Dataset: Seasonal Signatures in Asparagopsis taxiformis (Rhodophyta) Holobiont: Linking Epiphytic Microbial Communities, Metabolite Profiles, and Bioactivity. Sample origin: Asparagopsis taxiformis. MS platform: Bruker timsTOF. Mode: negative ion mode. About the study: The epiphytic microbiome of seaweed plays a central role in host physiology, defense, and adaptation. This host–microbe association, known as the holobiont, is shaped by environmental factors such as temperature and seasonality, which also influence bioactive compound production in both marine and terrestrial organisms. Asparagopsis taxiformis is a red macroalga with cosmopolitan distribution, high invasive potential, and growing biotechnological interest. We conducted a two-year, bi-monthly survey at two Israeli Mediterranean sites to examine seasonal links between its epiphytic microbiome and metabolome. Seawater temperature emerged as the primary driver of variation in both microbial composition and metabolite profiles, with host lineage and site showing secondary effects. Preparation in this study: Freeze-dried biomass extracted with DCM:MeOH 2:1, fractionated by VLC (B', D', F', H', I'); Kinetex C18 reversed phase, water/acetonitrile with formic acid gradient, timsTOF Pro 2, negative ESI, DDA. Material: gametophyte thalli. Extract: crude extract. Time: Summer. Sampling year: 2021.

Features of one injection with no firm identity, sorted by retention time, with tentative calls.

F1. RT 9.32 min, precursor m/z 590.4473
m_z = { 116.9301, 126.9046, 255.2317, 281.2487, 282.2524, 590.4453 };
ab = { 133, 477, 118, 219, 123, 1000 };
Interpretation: Composition C32H64NO6S-; not identified further. A better scan would help confirm this.

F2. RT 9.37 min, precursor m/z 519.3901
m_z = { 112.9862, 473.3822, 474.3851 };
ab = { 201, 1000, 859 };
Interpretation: Composition C28H55O8-; not identified further. A better scan would help confirm this. Some main peaks are unassigned, so the spectrum may be mixed.

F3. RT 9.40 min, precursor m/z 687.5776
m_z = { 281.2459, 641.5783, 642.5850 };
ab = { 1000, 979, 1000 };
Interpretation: Tentative composition C40H79O8-. A better scan would help confirm this.

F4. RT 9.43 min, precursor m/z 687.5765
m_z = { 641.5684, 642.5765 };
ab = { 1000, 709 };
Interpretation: Likely inorganic or metal-containing ion.

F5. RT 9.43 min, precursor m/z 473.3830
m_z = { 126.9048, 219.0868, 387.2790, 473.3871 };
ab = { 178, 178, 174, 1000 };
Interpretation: Tentative composition C27H53O6-. This ion alone may not settle the call.

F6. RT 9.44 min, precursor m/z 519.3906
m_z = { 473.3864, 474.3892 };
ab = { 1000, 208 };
annotation = ["C27H53O6- loss of CH2O2", ""]
Interpretation: Composition C28H55O8-; not identified further.

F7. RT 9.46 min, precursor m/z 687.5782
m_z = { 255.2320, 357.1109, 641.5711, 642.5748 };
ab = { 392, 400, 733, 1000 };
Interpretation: Tentative composition C40H79O8-. A better scan would help confirm this.

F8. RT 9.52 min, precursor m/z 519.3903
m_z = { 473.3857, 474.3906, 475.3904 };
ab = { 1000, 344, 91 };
annotation = ["C27H53O6- loss of CH2O2", "", ""]
Interpretation: Tentative composition C28H55O8-.
